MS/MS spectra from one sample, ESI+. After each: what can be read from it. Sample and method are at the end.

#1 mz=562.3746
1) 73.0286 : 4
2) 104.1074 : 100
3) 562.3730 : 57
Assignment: [M+H]+ of C32H51NO7; a weak lead is LDGCC 22:6, CCC=CCC=CCC=CCC=CCC=CCC=CCCC(=O)OCC(O)COC(OCC[N+](C)(C)C)C(=O)[O-] or something close to it. This scan alone may not settle the call. Retention time: 13.0 min.
Assigned peaks: m/z 562.3730 C32H52NO7+ precursor; m/z 104.1074 C5H14NO+
Ranked candidates for C32H51NO7 [M+H]+: LDGCC 22:6, CCC=CCC=CCC=CCC=CCC=CCC=CCCC(=O)OCC(O)COC(OCC[N+](C)(C)C)C(=O)[O-]: 62%; not listed: 38%

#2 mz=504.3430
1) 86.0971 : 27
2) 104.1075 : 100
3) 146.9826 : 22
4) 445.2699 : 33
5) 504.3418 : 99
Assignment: A weak lead: LPC O-16:0, C24H52NO6P, [M+Na]+. Retention time: 13.1 min.
Assigned peaks: m/z 504.3418 C24H52NNaO6P+ precursor; m/z 445.2699 C21H43NaO6P+ (C3H9N lost); m/z 146.9826 C2H5NaO4P+; m/z 104.1075 C5H14NO+; m/z 86.0971 C5H12N+

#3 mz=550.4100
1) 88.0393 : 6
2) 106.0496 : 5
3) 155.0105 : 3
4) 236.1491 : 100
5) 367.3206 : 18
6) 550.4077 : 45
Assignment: Candidate ion formulas, none certain: C32H56NO6+ (91% of fragment height). Under C32H56NO6+: peaks explained: 367.3206 C23H43O3+, 236.1491 C10H22NO5+. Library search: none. Retention time: 13.9 min.

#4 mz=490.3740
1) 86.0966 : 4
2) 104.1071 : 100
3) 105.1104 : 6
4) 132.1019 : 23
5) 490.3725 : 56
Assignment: [M+H]+ of C26H51NO7; probably LDGCC 16:0, CCCCCCCCCCCCCCCC(=O)OCC(O)COC(OCC[N+](C)(C)C)C(=O)[O-] or a near isomer. Retention time: 14.0 min.
Assigned peaks: m/z 490.3725 C26H52NO7+ precursor; m/z 132.1019 C6H14NO2+; m/z 104.1071 C5H14NO+; m/z 86.0966 C5H12N+
Ranked candidates for C26H51NO7 [M+H]+: LDGCC 16:0, CCCCCCCCCCCCCCCC(=O)OCC(O)COC(OCC[N+](C)(C)C)C(=O)[O-]: 84%; not listed: 16%

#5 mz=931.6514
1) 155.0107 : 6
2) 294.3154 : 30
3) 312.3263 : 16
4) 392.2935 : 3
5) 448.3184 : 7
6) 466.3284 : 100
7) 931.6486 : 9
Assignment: Tentative composition C46H97N2O12P2+. Retention time: 14.5 min.
Assigned peaks: m/z 931.6486 C46H97N2O12P2+ precursor; m/z 466.3284 C23H49NO6P+; m/z 448.3184 C23H47NO5P+; m/z 312.3263 C20H42NO+; m/z 294.3154 C20H40N+; m/z 155.0107 C3H8O5P+

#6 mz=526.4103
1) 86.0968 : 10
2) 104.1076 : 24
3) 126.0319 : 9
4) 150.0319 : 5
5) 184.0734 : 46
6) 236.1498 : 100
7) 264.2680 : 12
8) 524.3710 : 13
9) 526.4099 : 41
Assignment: Fragments with one fitting formula: 104.1076 C5H14NO+, 86.0968 C5H12N+. Formula: undetermined. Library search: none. Retention time: 14.6 min.

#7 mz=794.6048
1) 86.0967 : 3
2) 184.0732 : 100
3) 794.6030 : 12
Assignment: Likely formula C46H84NO7P ([M+H]+, ion C46H85NO7P+). Retention time: 15.3 min.
Assigned peaks: m/z 794.6030 C46H85NO7P+ precursor; m/z 184.0732 C5H15NO4P+

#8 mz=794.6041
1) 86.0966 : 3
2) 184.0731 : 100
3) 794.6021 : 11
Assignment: Likely formula C46H84NO7P ([M+H]+, ion C46H85NO7P+). Retention time: 15.3 min.
Assigned peaks: m/z 794.6021 C46H85NO7P+ precursor; m/z 184.0731 C5H15NO4P+

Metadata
Organism: Orbicella faveolata
Mass spectrometer: impact II
Preparation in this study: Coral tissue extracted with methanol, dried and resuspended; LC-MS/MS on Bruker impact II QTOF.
This injection: time: Fall; setting: Sand; material: coral tissue extract; treatment: amoxicillin; health: SCTLD present
Project: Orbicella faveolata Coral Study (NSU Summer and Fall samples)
